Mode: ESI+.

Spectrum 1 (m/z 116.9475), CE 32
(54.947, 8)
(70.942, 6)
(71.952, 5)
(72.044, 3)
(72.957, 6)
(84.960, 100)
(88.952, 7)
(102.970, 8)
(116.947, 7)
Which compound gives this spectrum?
Reads as inorganic or metal-containing ion. The spectrum may be mixed. Retention time: 2.2 min.

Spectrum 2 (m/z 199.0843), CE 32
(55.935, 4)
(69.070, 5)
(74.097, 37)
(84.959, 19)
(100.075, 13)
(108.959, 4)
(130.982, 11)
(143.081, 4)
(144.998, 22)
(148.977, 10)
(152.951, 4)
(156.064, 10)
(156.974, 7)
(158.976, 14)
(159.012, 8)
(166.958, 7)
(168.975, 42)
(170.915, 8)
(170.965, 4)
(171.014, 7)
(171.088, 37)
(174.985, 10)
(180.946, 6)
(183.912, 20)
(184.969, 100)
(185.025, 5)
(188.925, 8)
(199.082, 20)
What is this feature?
Tentative composition C10H12N2NaO+. Another ion of the same compound would help confirm this. Some main peaks are unassigned, so the spectrum may be mixed. Retention time: 2.2 min.

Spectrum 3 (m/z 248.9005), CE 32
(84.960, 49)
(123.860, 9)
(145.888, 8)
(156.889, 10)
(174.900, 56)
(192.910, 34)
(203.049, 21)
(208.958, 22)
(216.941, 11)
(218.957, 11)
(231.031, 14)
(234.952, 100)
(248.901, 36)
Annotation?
Reads as inorganic or metal-containing ion. The spectrum may be mixed. Retention time: 2.2 min.

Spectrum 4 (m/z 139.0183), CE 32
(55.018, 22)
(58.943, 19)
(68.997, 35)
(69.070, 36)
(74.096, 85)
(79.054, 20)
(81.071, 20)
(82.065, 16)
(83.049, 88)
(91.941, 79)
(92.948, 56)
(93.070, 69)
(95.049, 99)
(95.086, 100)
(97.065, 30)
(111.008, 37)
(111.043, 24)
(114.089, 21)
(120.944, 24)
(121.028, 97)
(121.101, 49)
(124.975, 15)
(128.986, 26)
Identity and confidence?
Unknown. The spectrum may be mixed. Retention time: 2.2 min.

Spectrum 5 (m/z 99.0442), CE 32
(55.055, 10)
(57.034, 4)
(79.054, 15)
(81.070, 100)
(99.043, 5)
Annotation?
Fragments: 57.034 C3H5O+, 55.055 C4H7+. Likely formula C5H6O2 ([M+H]+, ion C5H7O2+). Some main peaks are unassigned, so the spectrum may be mixed. The spectrum may be mixed. Retention time: 2.2 min.

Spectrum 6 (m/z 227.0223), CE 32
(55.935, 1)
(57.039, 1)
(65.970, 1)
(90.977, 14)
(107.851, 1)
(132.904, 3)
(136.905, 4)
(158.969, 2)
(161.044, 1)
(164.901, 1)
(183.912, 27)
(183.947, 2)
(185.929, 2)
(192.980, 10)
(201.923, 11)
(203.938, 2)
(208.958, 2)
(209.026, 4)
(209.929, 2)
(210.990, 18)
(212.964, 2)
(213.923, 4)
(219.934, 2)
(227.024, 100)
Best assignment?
Reads as inorganic or metal-containing ion. Retention time: 2.2 min.

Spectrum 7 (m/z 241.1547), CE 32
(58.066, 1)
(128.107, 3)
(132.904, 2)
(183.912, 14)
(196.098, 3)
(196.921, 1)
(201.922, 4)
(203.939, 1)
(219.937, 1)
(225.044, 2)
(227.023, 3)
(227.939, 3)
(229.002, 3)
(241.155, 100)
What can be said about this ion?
Precursor loses C2H7N to 196.098. Tentative composition C12H21N2O3+. A better scan would help confirm this. Retention time: 2.2 min.

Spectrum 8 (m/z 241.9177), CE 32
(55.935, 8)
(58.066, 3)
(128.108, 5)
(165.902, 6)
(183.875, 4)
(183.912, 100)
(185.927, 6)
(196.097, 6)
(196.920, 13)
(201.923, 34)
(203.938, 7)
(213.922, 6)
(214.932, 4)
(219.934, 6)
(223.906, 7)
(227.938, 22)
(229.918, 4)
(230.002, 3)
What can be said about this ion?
Reads as inorganic or metal-containing ion. The spectrum may be mixed. Retention time: 2.2 min.

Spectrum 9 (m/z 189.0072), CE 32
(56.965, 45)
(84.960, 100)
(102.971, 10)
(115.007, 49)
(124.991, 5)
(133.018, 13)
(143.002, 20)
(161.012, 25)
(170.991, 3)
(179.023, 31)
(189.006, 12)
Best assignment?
Likely calcium adduct ion: CaC5H9O5+. Retention time: 2.3 min.

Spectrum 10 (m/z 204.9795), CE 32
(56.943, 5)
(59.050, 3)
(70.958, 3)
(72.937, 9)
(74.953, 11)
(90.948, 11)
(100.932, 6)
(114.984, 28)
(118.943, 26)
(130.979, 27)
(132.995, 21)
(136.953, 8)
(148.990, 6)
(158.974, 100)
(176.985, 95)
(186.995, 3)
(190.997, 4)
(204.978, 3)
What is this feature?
Reads as inorganic or metal-containing ion. Retention time: 2.3 min.

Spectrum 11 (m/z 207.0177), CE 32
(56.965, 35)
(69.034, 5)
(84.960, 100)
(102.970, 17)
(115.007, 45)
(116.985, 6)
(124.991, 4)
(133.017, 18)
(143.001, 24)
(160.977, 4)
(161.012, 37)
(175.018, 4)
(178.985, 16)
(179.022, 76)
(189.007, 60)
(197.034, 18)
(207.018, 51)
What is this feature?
Likely calcium adduct ion: CaC5H11O6+. Retention time: 2.3 min.

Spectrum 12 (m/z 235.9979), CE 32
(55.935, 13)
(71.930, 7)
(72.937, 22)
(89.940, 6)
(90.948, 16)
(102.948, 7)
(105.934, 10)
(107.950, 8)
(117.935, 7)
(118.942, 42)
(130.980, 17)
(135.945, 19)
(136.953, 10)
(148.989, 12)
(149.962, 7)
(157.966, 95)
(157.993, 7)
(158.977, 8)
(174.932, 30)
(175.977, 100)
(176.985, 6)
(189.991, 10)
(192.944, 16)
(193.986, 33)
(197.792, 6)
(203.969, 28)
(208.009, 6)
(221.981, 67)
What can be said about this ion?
Reads as inorganic or metal-containing ion. Retention time: 2.3 min.

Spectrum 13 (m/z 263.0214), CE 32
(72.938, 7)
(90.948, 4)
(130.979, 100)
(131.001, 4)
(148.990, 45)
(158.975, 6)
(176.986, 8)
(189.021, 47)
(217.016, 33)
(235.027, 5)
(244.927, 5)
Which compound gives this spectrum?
Precursor loses CH2O2 to 217.016, C2H2O3 to 189.021, C5H8O4 to 130.979. Tentative formulas, best first: C11H8N2O4P+ (score 0.15, explains 63%). Retention time: 2.3 min.

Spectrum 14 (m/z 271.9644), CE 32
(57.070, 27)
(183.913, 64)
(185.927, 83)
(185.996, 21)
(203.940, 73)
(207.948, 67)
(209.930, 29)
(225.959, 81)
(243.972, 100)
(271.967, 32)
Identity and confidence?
Reads as inorganic or metal-containing ion. Retention time: 2.3 min.

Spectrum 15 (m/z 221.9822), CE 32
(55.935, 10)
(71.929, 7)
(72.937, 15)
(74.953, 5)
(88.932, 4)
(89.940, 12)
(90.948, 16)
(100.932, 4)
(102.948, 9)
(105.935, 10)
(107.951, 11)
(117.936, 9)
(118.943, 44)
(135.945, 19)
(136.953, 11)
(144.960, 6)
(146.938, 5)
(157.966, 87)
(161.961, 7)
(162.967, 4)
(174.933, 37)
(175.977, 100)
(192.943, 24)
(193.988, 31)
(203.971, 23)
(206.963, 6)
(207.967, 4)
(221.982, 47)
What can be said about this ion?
Reads as inorganic or metal-containing ion. Retention time: 2.3 min.

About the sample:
Species: Homo sapiens
Mass spectrometer: Thermo Q Exactive HF-X Orbitrap
Study design: Pilot study testing the feasibility of untargeted metabolomics on human seminal plasma from a cohort on environmental effects on sperm and development. Samples are grouped by semen quality and live birth outcome, alongside NIST plasma reference material and pooled QC samples.
Preparation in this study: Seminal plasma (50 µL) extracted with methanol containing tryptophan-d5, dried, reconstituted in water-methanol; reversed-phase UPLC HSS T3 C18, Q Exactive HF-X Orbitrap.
Sample: run type: standard; material: NIST SRM 1950 blood plasma; chromatography: Reversed phase; Acquity UPLC HSS T3 C18 (100 x 2.1mm, 1.8um)
Study: Sperm Environmental Epigenetics and Development Study (SEEDS)
